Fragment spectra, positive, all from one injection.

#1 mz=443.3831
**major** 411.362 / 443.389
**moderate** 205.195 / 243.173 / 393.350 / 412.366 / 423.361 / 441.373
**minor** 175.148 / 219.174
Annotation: Tentative formulas, best first: C30H51O2+, score 0.35; C25H51N2O4+, score 0.33. Retention time: 627 s.

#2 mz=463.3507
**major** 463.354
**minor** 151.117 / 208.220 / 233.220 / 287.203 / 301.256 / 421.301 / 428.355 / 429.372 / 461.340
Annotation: Tentative composition C30H48NaO2+. This ion alone may not settle the call. Retention time: 637 s.

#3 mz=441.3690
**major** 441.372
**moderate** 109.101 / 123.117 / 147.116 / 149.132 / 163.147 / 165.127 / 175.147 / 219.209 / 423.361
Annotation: The ion is C30H49O2+. A better scan would help confirm this. Retention time: 643 s.
Candidates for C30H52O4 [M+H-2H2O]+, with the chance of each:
Protopanaxatriol, CC(C)=CCCC(C)(O)C1CCC2(C)C1C(O)CC1C3(C)CCC(O)C(C)(C)C3C(O)CC12C 19%
something else 81%
Peaks:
441.372 = C30H49O2+ (precursor)
423.361 = C30H47O+ (loss of H2O)
219.209 = C16H27+
165.127 = C11H17O+
147.116 = C11H15+
109.101 = C8H13+

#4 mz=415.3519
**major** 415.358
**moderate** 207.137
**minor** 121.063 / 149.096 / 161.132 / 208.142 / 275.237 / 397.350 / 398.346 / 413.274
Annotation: Tentative formulas, best first: C28H47O2+, score 0.39; C23H47N2O4+, score 0.21. Retention time: 626 s.

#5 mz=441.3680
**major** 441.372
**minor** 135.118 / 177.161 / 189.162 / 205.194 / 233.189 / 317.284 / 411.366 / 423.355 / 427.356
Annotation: The ion is C30H49O2+. A better scan would help confirm this. Retention time: 632 s.
Peaks:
441.372 = C30H49O2+ (precursor)
427.356 = C29H47O2+ (loss of CH2)
411.366 = C29H47O+ (loss of CH2O)
317.284 = C22H37O+ (loss of C8H12O)
233.189 = C16H25O+
205.194 = C15H25+
189.162 = C14H21+

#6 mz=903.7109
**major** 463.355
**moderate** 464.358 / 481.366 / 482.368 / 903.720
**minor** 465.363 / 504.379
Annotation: Tentative composition C60H96NaO4+. Retention time: 635 s.

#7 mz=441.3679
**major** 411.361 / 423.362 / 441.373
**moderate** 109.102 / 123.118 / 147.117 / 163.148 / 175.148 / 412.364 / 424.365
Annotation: Tentative composition C30H49O2+. Retention time: 625 s.
Peaks:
441.373 = C30H49O2+ (precursor)
423.362 = C30H47O+ (loss of H2O)
411.361 = C29H47O+ (loss of CH2O)
147.117 = C11H15+
109.102 = C8H13+

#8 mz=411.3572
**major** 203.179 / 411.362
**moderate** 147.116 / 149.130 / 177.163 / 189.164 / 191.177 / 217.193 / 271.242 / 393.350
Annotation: Tentative composition C29H47O+. A better scan would help confirm this. Retention time: 647 s.
Candidates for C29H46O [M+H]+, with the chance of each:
CC1(C)CCC2CCC3(C)C(=CCC4C5(C)CCC(=O)C(C)(C)C5CCC43C)C2C1 15%
CC1CCC2(C)CCC3(C)C(=CCC4C5(C)CCC(=O)C(C)C5CCC43C)C2C1C 3%
something else 82%
Peaks:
411.362 = C29H47O+ (precursor)
393.350 = C29H45+ (loss of H2O)
271.242 = C20H31+ (loss of C9H16O)
217.193 = C16H25+ (loss of C13H22O)
203.179 = C15H23+
189.164 = C14H21+
177.163 = C13H21+
147.116 = C11H15+

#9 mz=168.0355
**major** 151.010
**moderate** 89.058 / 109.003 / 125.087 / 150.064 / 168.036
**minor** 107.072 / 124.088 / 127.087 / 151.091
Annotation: Precursor loses NH3 to 151.010. Low-mass fragments fit 89.058 C4H9O2+. Retention time: 622 s.

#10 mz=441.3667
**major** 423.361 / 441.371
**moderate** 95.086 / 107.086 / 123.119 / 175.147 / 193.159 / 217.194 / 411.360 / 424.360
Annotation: Tentative composition C30H49O2+. Retention time: 623 s.
Peaks:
441.371 = C30H49O2+ (precursor)
423.361 = C30H47O+ (loss of H2O)
411.360 = C29H47O+ (loss of CH2O)
217.194 = C16H25+
193.159 = C13H21O+
107.086 = C8H11+
95.086 = C7H11+

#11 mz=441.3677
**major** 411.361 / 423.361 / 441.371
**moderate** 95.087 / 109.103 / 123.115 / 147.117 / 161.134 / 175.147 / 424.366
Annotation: Tentative composition C30H49O2+. Retention time: 623 s.
Peaks:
441.371 = C30H49O2+ (precursor)
423.361 = C30H47O+ (loss of H2O)
411.361 = C29H47O+ (loss of CH2O)
147.117 = C11H15+
109.103 = C8H13+
95.087 = C7H11+

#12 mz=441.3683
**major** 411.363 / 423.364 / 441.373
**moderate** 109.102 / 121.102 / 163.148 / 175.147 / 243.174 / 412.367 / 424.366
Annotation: Tentative composition C30H49O2+. Retention time: 625 s.
Peaks:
441.373 = C30H49O2+ (precursor)
423.364 = C30H47O+ (loss of H2O)
411.363 = C29H47O+ (loss of CH2O)
243.174 = C17H23O+ (loss of C13H26O)
109.102 = C8H13+

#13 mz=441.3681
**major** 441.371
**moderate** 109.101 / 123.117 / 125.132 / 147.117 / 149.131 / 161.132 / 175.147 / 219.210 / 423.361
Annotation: Tentative composition C30H49O2+. A better scan would help confirm this. Retention time: 645 s.
Peaks:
441.371 = C30H49O2+ (precursor)
423.361 = C30H47O+ (loss of H2O)
219.210 = C16H27+
147.117 = C11H15+
125.132 = C9H17+
109.101 = C8H13+

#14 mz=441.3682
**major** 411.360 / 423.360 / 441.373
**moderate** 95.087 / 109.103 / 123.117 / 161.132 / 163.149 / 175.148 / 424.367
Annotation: Tentative composition C30H49O2+. Retention time: 624 s.
Peaks:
441.373 = C30H49O2+ (precursor)
423.360 = C30H47O+ (loss of H2O)
411.360 = C29H47O+ (loss of CH2O)
109.103 = C8H13+

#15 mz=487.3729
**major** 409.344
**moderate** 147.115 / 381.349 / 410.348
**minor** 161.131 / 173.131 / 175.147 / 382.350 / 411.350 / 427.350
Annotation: Tentative formulas, best first: C26H51N2O6+, score 0.73. If right, neutral C26H50N2O6, [M+H]+. Under C26H51N2O6+: assigned ions: 427.350 C24H47N2O4+, 409.344 C24H45N2O3+, 381.349 C23H45N2O2+, 173.131 C13H17+, 147.115 C11H15+. Retention time: 618 s.

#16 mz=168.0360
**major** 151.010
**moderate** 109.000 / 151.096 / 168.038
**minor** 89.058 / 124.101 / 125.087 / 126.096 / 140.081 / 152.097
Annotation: Tentative formulas, best first: C4H7N3NaO3+, score 0.25. Precursor loses NH3 to 151.010. Low-mass fragments fit 89.058 C4H9O2+. Retention time: 645 s.

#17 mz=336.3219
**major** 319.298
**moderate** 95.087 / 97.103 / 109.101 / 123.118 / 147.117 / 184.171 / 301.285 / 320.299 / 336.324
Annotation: Tentatively the lipid FA 22:2 amide (C22H41NO, [M+H]+). A better scan would help confirm this. Retention time: 628 s.
Peaks:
336.324 = C22H42NO+ (precursor)
319.298 = C22H39O+ (loss of NH3)
301.285 = C22H37+ (loss of H2O + NH3)
184.171 = C11H22NO+ (loss of C11H20)
147.117 = C11H15+ (loss of C11H27NO)
109.101 = C8H13+
95.087 = C7H11+

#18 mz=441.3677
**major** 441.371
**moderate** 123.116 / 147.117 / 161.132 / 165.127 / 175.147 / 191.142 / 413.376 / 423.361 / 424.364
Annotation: Ion C30H49O2+, likely [M+H]+ of C30H48O2; structure open. A better scan would help confirm this. Retention time: 647 s.
Peaks:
441.371 = C30H49O2+ (precursor)
423.361 = C30H47O+ (loss of H2O)
413.376 = C29H49O+ (loss of CO)
191.142 = C13H19O+
165.127 = C11H17O+
147.117 = C11H15+

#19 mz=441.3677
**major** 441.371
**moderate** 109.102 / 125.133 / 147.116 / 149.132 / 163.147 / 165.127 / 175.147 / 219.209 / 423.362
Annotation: Ion C30H49O2+, likely [M+H]+ of C30H48O2; structure open. A better scan would help confirm this. Retention time: 646 s.
Peaks:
441.371 = C30H49O2+ (precursor)
423.362 = C30H47O+ (loss of H2O)
219.209 = C16H27+
165.127 = C11H17O+
147.116 = C11H15+
125.133 = C9H17+
109.102 = C8H13+

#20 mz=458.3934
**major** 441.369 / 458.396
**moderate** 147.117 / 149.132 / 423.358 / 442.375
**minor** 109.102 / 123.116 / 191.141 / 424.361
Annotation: Tentative composition C30H52NO2+. This ion alone may not settle the call. Retention time: 643 s.
Peaks:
458.396 = C30H52NO2+ (precursor)
441.369 = C30H49O2+ (loss of NH3)
423.358 = C30H47O+ (loss of H2O + NH3)
191.141 = C13H19O+
147.117 = C11H15+
109.102 = C8H13+

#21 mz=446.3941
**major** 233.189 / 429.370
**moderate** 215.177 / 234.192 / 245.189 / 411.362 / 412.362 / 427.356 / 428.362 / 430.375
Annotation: Tentative formulas, best first: C29H52NO2+, score 0.46; C24H52N3O4+, score 0.16. Precursor loses NH3 to 429.370. Retention time: 632 s.

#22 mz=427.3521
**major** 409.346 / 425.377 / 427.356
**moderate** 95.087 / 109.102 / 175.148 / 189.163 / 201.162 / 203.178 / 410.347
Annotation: Ion C29H47O2+, likely [M+H]+ of C29H46O2; structure open. Retention time: 645 s.
Peaks:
427.356 = C29H47O2+ (precursor)
409.346 = C29H45O+ (loss of H2O)
203.178 = C15H23+
201.162 = C15H21+
189.163 = C14H21+
109.102 = C8H13+
95.087 = C7H11+

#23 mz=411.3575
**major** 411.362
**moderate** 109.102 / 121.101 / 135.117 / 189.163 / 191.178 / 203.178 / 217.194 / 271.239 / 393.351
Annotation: Ion C29H47O+, likely [M+H]+ of C29H46O; structure open. Retention time: 648 s.
Candidates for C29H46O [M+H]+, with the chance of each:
CC1(C)CCC2CCC3(C)C(=CCC4C5(C)CCC(=O)C(C)(C)C5CCC43C)C2C1 15%
CC1CCC2(C)CCC3(C)C(=CCC4C5(C)CCC(=O)C(C)C5CCC43C)C2C1C 3%
something else 82%
Peaks:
411.362 = C29H47O+ (precursor)
393.351 = C29H45+ (loss of H2O)
271.239 = C20H31+ (loss of C9H16O)
217.194 = C16H25+ (loss of C13H22O)
203.178 = C15H23+
189.163 = C14H21+
109.102 = C8H13+

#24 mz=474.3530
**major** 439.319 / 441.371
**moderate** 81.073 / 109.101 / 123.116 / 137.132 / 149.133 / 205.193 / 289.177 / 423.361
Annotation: Precursor loses H2O + NH3 to 439.319. Retention time: 641 s.

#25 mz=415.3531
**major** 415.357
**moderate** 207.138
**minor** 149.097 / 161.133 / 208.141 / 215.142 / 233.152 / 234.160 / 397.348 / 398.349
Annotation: Tentative formulas, best first: C23H47N2O4+, score 0.28; C28H47O2+, score 0.21. Retention time: 627 s.

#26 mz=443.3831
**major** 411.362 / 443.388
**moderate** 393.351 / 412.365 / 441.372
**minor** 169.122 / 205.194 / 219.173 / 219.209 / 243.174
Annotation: Tentative formulas, best first: C25H51N2O4+, score 0.59; C30H51O2+, score 0.08. If right, neutral C25H50N2O4, [M+H]+. Under C25H51N2O4+: assigned ions: 411.362 C24H47N2O3+, 393.351 C24H45N2O2+, 243.174 C17H23O+, 219.209 C16H27+, 219.173 C15H23O+, 205.194 C15H25+, 169.122 C10H17O2+. Retention time: 628 s.

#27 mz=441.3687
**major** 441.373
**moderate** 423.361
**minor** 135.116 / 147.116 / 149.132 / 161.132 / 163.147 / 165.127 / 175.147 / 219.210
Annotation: Ion C30H49O2+, likely [M+H]+ of C30H48O2; structure open. A better scan would help confirm this. Retention time: 640 s.
Peaks:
441.373 = C30H49O2+ (precursor)
423.361 = C30H47O+ (loss of H2O)
219.210 = C16H27+
165.127 = C11H17O+
147.116 = C11H15+

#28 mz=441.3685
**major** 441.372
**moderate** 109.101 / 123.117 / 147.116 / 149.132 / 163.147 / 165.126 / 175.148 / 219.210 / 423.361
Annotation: Tentative composition C30H49O2+. A better scan would help confirm this. Retention time: 644 s.
Peaks:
441.372 = C30H49O2+ (precursor)
423.361 = C30H47O+ (loss of H2O)
219.210 = C16H27+
165.126 = C11H17O+
147.116 = C11H15+
109.101 = C8H13+

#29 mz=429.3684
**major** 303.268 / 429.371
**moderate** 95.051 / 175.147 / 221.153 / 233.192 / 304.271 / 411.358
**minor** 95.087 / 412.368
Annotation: Tentative formulas, best first: C24H49N2O4+, score 0.51; C29H49O2+, score 0.41. If right, neutral C24H48N2O4, [M+H]+. Under C24H49N2O4+: peaks explained: 411.358 C24H47N2O3+, 303.268 C21H35O+, 233.192 C16H25O+, 221.153 C14H21O2+, 95.087 C7H11+, 95.051 C6H7O+. Precursor loses H2O to 411.358. Retention time: 626 s.

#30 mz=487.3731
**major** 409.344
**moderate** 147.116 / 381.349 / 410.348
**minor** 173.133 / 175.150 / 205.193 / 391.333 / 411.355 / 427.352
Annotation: Tentative formulas, best first: C26H51N2O6+, score 0.66. If right, neutral C26H50N2O6, [M+H]+. Under C26H51N2O6+: fragment formulas: 427.352 C24H47N2O4+, 411.355 C24H47N2O3+, 409.344 C24H45N2O3+, 391.333 C24H43N2O2+, 381.349 C23H45N2O2+, 173.133 C13H17+, 147.116 C11H15+. Retention time: 619 s.

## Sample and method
Source given for the study: eudicotyledons
Instrument: Maxis II q-TOF
Preparation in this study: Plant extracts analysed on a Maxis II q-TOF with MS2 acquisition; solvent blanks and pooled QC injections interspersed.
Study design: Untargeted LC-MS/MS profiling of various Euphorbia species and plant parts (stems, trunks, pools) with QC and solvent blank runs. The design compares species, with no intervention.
Data set: Various plant parts
MassIVE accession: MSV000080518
